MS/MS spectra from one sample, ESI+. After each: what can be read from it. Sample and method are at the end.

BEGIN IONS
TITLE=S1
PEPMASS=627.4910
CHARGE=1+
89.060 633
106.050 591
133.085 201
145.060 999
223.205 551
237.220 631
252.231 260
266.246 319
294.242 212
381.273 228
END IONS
C35H67N2O7+; most likely C35H66N2O7 as [M+H]+. No structure assigned. Likely class: Carboxylic acids and derivatives. (p = 0.98). RT = 22.2 min.
Peaks: 106.050 C3H8NO3+; 145.060 C5H9N2O3+; 223.205 C15H27O+; 237.220 C16H29O+; 252.231 C16H30NO+; 294.242 C18H32NO2+; 381.273 C21H37N2O4+
Possible structures for C35H66N2O7 [M+H]+ (probability): CCCCCCCCCCCCCCC(=O)OC(CCCCCCC)CCCCCCC(=O)NCC(=O)NC(CO)C(=O)O (0.09); NAGlySer 14:0/16:0, CCCCCCCCCCCCCC(=O)OC(CCCCCCCC)CCCCCCC(=O)NCC(=O)NC(CO)C(=O)O (0.05); CC(C)CCCCCCCCCCC(=O)OC(CCCCCCCCCCC(C)C)CC(=O)NCC(=O)NC(CO)C(=O)O (in silico) (0.03); something else (0.83)

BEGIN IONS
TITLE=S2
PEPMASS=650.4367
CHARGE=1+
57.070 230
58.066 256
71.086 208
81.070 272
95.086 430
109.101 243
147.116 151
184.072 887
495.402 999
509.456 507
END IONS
Tentatively CCCCCCCCCCCCCCCC(=O)OC(COC(=O)CCCCC)COP(=O)(O)OCCNC(=O)CCCCC or a related isomer (C33H64NO9P, [M+H]+). Likely class: Glycerophospholipids. (p = 0.51). RT = 22.0 min.
Peaks: 57.070 C4H9+; 58.066 C3H8N+; 71.086 C5H11+; 81.070 C6H9+; 95.086 C7H11+; 109.101 C8H13+; 147.116 C11H15+; 184.072 C5H15NO4P+; 495.402 C30H55O5+; 509.456 C32H61O4+

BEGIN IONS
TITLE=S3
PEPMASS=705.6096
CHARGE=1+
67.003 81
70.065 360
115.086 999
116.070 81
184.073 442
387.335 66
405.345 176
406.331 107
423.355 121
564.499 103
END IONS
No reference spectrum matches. Formula: undetermined. By mass alone: 116.070 C5H10NO2+, 115.086 C5H11N2O+, 70.065 C4H8N+. Commonly read as 70.065 (proline immonium), though other structures fit. RT = 21.8 min

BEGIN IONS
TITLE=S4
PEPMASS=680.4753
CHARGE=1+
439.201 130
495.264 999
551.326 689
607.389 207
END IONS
Tentatively Tris(2,4-di-tert-butylphenyl)phosphate, CC(C)(C)c1ccc(OP(=O)(Oc2ccc(C(C)(C)C)cc2C(C)(C)C)Oc2ccc(C(C)(C)C)cc2C(C)(C)C)c(C(C)(C)C)c1 (C42H63O4P, [M+NH4]+). Likely class: Organic phosphoric acids and derivatives. (p = 0.64). RT = 22.0 min.
Peaks: 439.201 C26H32O4P+; 495.264 C30H40O4P+; 551.326 C34H48O4P+; 607.389 C38H56O4P+ loss of C4H11N
Possible structures for C42H63O4P [M+NH4]+ (probability): Tris(2,4-di-tert-butylphenyl)phosphate, CC(C)(C)c1ccc(OP(=O)(Oc2ccc(C(C)(C)C)cc2C(C)(C)C)Oc2ccc(C(C)(C)C)cc2C(C)(C)C)c(C(C)(C)C)c1 (0.64); something else (0.36)

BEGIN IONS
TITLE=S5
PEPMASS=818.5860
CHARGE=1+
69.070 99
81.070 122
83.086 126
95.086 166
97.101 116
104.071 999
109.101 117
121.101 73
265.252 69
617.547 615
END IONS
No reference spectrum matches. Formula: undetermined. By mass alone: 121.101 C9H13+, 109.101 C8H13+, 104.071 C4H10NO2+, 97.101 C7H13+, 95.086 C7H11+, 83.086 C6H11+, 81.070 C6H9+, 69.070 C5H9+. RT = 21.8 min

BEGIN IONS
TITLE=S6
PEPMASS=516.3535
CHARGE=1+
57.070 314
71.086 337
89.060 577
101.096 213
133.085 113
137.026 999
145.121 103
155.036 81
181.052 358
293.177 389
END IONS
C24H54NO8S+; most likely C24H50O8S as [M+NH4]+. No structure assigned. (p = 0.82). RT = 21.9 min.
Peaks: 57.070 C4H9+; 71.086 C5H11+; 89.060 C4H9O2+; 101.096 C6H13O+; 133.085 C6H13O3+; 137.026 C4H9O3S+; 145.121 C8H17O2+; 181.052 C6H13O4S+

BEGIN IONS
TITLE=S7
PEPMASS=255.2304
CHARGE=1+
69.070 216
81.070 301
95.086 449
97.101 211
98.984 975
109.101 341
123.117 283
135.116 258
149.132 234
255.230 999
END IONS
The ion is C16H31O2+. (p = 1.00). RT = 21.7 min.
Peaks: 69.070 C5H9+; 81.070 C6H9+; 95.086 C7H11+; 97.101 C7H13+; 109.101 C8H13+; 123.117 C9H15+; 135.116 C10H15+; 255.230 precursor

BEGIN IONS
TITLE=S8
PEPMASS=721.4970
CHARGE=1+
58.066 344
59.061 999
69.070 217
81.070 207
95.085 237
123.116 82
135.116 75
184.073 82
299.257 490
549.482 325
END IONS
Ion formula probably C38H74O10P+. RT = 22.0 min

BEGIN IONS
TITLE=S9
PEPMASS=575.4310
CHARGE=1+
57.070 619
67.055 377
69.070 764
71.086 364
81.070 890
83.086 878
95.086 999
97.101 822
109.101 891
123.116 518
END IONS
Ion formula probably C32H63O6S+. Another ion of the same compound would help confirm this. (p = 0.81). RT = 21.9 min.
Peaks: 57.070 C4H9+; 67.055 C5H7+; 69.070 C5H9+; 71.086 C5H11+; 81.070 C6H9+; 83.086 C6H11+; 95.086 C7H11+; 97.101 C7H13+; 109.101 C8H13+; 123.116 C9H15+

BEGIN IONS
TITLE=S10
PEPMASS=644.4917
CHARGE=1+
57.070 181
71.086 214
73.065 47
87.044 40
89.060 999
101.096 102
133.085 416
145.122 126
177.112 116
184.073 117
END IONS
Tentatively CCCCCCCCCCCCOCCOCCOCCOCCOCCOCCOCCOCCOCCOCCO or a related isomer (C32H66O11, [M+NH4]+). Likely class: Organooxygen compounds. (p = 0.51). RT = 21.8 min.
Peaks: 57.070 C4H9+; 71.086 C5H11+; 73.065 C4H9O+; 87.044 C4H7O2+; 89.060 C4H9O2+; 101.096 C6H13O+; 133.085 C6H13O3+; 145.122 C8H17O2+; 177.112 C8H17O4+; 184.073 C9H12O4+•
Possible structures for C32H66O11 [M+NH4]+ (probability): CCCCCCCCCCCCOCCOCCOCCOCCOCCOCCOCCOCCOCCOCCO (0.51); something else (0.49)

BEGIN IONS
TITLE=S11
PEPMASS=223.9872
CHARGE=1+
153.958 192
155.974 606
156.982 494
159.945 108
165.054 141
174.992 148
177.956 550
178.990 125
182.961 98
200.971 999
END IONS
Likely inorganic or metal-containing ion. (p = 0.80). RT = 21.9 min

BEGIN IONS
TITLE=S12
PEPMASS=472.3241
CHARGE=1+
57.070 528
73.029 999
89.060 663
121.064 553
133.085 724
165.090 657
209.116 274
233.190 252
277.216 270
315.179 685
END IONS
C25H46NO7+; most likely C25H42O7 as [M+NH4]+. No structure assigned. Likely class: Benzene and substituted derivatives. (p = 0.80). RT = 22.2 min.
Peaks: 57.070 C4H9+; 73.029 C3H5O2+; 121.064 C8H9O+; 165.090 C10H13O2+; 209.116 C12H17O3+; 233.190 C16H25O+; 277.216 C18H29O2+; 315.179 C16H27O6+
Possible structures for C25H42O7 [M+NH4]+ (probability): CC(C)(C)CC(C)(C)c1ccc(OCCOCCOCCOCCOCCOC=O)cc1 (in silico) (0.17); something else (0.83)

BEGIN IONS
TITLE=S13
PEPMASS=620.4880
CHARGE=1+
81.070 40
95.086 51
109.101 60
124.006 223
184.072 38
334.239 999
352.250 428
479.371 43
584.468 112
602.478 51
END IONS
Tentatively Sulfobacin A, CC(C)CCCCCCCCCCCC(O)CC(=O)NC(CS(=O)(=O)O)C(O)CCCCCCCCCCCC(C)C or a related isomer (C34H69NO6S, [M+H]+). Likely class: Fatty Acyls. (p = 0.55). RT = 22.1 min.
Peaks: 95.086 C7H11+; 109.101 C8H13+; 124.006 C2H6NO3S+; 334.239 C17H36NO3S+; 352.250 C17H38NO4S+; 584.468 C34H66NO4S+ loss of 2 H2O
Possible structures for C34H69NO6S [M+H]+ (probability): Sulfobacin A, CC(C)CCCCCCCCCCCC(O)CC(=O)NC(CS(=O)(=O)O)C(O)CCCCCCCCCCCC(C)C (0.55); CCCCCCCCCCCCCCCC(O)C(=O)NC(CS(=O)(=O)O)C(O)CCCCCCCCCCCCCC (0.09); something else (0.36)

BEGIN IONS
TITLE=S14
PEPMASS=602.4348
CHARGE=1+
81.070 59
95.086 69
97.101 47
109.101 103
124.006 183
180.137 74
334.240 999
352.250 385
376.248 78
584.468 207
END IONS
Ion formula probably C31H60N3O8+. Another ion of the same compound would help confirm this. Some main peaks are unassigned, so the spectrum may be mixed. RT = 22.2 min

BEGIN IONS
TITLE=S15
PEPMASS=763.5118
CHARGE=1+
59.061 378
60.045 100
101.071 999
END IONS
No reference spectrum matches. Formula: undetermined. By mass alone: 101.071 C4H9N2O+, 60.045 C2H6NO+, 59.061 C2H7N2+. RT = 22.0 min

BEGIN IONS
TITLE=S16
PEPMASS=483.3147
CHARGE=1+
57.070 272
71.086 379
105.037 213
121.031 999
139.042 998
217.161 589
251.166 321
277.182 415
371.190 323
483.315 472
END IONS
Ion formula probably C24H51O5S2+. (p = 0.56). RT = 22.0 min.
Peaks: 57.070 C4H9+; 71.086 C5H11+; 105.037 C4H9OS+; 121.031 C4H9O2S+; 139.042 C4H11O3S+; 217.161 C12H25OS+; 251.166 C12H27O3S+; 277.182 C14H29O3S+; 371.190 C16H35O5S2+; 483.315 precursor
Possible structures for C24H50O5S2 [M+H]+ (probability): CCCCC(CC)COCCS(=O)CCOCCS(=O)CCOCC(CC)CCCC (in silico) (0.09); CCCCCCCCOCCS(=O)CCOCCS(=O)CCOCCCCCCCC (in silico) (0.03); something else (0.88)

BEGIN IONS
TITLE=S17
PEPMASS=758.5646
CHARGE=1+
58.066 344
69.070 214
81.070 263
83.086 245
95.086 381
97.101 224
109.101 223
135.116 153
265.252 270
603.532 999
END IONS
C42H81NO8P+; most likely C42H80NO8P as [M+H]+. No structure assigned. Likely class: Glycerophospholipids. (p = 0.98). RT = 21.7 min.
Peaks: 58.066 C3H8N+; 69.070 C5H9+; 81.070 C6H9+; 83.086 C6H11+; 95.086 C7H11+; 97.101 C7H13+; 109.101 C8H13+; 135.116 C10H15+; 265.252 C18H33O+; 603.532 C39H71O4+
Possible structures for C42H80NO8P [M+H]+ (probability): CCCCCCCCC=CCCCCCCCC(=O)OCC(COP(=O)(O)OCCNC)OC(=O)CCCCCCCC=CCCCCCCCC (0.30); CCCCCCCCC=CCCCCCCCC(=O)OCC(COP(=O)(O)OCCCN)OC(=O)CCCCCCCC=CCCCCCCCC (0.03); something else (0.67)

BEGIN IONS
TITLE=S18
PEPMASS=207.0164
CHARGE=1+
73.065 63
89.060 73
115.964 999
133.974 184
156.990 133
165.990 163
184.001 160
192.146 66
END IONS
Likely inorganic or metal-containing ion. A better scan would help confirm this. (p = 0.78). RT = 22.1 min

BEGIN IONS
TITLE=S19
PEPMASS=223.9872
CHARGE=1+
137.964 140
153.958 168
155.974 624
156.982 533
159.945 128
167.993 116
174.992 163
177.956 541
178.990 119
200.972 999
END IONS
Likely inorganic or metal-containing ion. (p = 0.80). RT = 22.3 min

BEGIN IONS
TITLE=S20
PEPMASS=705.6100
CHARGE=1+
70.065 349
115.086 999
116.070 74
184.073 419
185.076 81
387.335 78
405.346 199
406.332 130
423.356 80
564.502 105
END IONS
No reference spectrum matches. Formula: undetermined. By mass alone: 116.070 C5H10NO2+, 115.086 C5H11N2O+, 70.065 C4H8N+. Commonly read as 70.065 (proline immonium), though other structures fit. RT = 22.2 min

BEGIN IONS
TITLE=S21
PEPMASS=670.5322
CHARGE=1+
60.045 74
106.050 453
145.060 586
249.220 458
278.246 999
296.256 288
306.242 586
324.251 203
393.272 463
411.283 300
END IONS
The ion is C37H72N3O7+. Likely class: Carboxylic acids and derivatives. (p = 0.99). RT = 22.2 min.
Peaks: 60.045 C2H6NO+; 106.050 C3H8NO3+; 145.060 C5H9N2O3+; 249.220 C17H29O+; 306.242 C19H32NO2+

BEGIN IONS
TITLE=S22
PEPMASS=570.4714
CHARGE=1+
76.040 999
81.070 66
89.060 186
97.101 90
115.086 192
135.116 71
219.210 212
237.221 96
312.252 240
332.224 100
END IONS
Ion formula probably C33H64NO6+. A better scan would help confirm this. (p = 0.72). RT = 22.2 min.
Peaks: 76.040 C2H6NO2+; 81.070 C6H9+; 97.101 C7H13+; 135.116 C10H15+; 219.210 C16H27+; 237.221 C16H29O+; 312.252 C18H34NO3+

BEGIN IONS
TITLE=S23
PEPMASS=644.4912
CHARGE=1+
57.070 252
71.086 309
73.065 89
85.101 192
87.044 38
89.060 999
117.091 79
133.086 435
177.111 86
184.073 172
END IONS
Tentatively CCCCCCCCCCCCOCCOCCOCCOCCOCCOCCOCCOCCOCCOCCO or a related isomer (C32H66O11, [M+NH4]+). Likely class: Organooxygen compounds. (p = 0.53). RT = 22.2 min.
Peaks: 57.070 C4H9+; 71.086 C5H11+; 73.065 C4H9O+; 85.101 C6H13+; 89.060 C4H9O2+; 117.091 C6H13O2+; 133.086 C6H13O3+; 177.111 C8H17O4+; 184.073 C9H12O4+•
Possible structures for C32H66O11 [M+NH4]+ (probability): CCCCCCCCCCCCOCCOCCOCCOCCOCCOCCOCCOCCOCCOCCO (0.53); something else (0.47)

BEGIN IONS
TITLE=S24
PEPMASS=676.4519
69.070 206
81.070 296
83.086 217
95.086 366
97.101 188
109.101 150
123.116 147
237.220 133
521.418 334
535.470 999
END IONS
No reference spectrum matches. Formula candidates: C35H67NO9P+, score 0.50. Assuming C35H67NO9P+: main product ions: 535.470 C34H63O4+, 521.418 C32H57O5+, 237.220 C16H29O+, 123.116 C9H15+, 109.101 C8H13+, 97.101 C7H13+, 95.086 C7H11+, 83.086 C6H11+, 81.070 C6H9+, 69.070 C5H9+. RT = 21.7 min

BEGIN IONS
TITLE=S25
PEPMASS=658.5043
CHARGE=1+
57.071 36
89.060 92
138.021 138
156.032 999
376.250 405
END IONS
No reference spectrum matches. Formula candidates: C37H72NO6S+, score 0.83. Assuming C37H72NO6S+: peaks explained: 376.250 C19H38NO4S+, 156.032 C3H10NO4S+, 138.021 C3H8NO3S+. RT = 21.9 min

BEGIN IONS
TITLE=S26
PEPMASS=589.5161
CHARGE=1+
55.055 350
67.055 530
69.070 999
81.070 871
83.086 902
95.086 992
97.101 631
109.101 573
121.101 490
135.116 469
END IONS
C38H69O4+; most likely C38H70O5 as [M+H-H2O]+. No structure assigned. Likely class: Glycerolipids. (p = 0.88). RT = 22.2 min.
Peaks: 55.055 C4H7+; 67.055 C5H7+; 69.070 C5H9+; 81.070 C6H9+; 83.086 C6H11+; 95.086 C7H11+; 97.101 C7H13+; 109.101 C8H13+; 121.101 C9H13+; 135.116 C10H15+

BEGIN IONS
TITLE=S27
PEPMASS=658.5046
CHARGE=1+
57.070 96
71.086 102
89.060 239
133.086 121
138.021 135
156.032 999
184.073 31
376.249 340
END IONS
Ion formula probably C36H69N2O8+. Likely class: Carboxylic acids and derivatives. The selected precursor is its M+1 isotope peak. (p = 0.73). RT = 22.3 min

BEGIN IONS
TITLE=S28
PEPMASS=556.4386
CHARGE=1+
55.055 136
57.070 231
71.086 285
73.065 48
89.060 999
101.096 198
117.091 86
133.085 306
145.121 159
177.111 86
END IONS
Likely Octaethylene glycol monododecyl ether, CCCCCCCCCCCCOCCOCCOCCOCCOCCOCCOCCOCCO or a close isomer (C28H58O9, [M+NH4]+). Likely class: Organooxygen compounds. (p = 0.72). RT = 22.2 min.
Peaks: 55.055 C4H7+; 57.070 C4H9+; 71.086 C5H11+; 73.065 C4H9O+; 89.060 C4H9O2+; 101.096 C6H13O+; 117.091 C6H13O2+; 133.085 C6H13O3+; 145.121 C8H17O2+; 177.111 C8H17O4+
Possible structures for C28H58O9 [M+NH4]+ (probability): Octaethylene glycol monododecyl ether, CCCCCCCCCCCCOCCOCCOCCOCCOCCOCCOCCOCCO (0.72); something else (0.28)

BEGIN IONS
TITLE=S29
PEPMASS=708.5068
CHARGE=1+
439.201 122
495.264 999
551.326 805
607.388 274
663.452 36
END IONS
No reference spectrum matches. Formula candidates: C46H66N3O3+, score 0.21. RT = 21.9 min

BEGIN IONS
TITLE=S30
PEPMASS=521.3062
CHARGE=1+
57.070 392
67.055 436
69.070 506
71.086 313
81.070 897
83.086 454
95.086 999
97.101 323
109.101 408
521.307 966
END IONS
C27H46NaO8+; most likely C27H46O8 as [M+Na]+. No structure assigned. Another ion of the same compound would help confirm this. (p = 0.78). RT = 22.1 min.
Peaks: 57.070 C4H9+; 67.055 C5H7+; 69.070 C5H9+; 71.086 C5H11+; 81.070 C6H9+; 83.086 C6H11+; 95.086 C7H11+; 97.101 C7H13+; 109.101 C8H13+; 521.307 precursor

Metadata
Sample origin: Lutibacter flavus
Mass spectrometer: Q Exactive Plus
Preparation in this study: Bacterial metabolite extracts analysed on a Q Exactive Plus LC-MS/MS.
Run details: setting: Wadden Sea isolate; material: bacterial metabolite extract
Data set: microbeMASST submission MPI Bremen
Tags: Bacteria, Metabolite extract
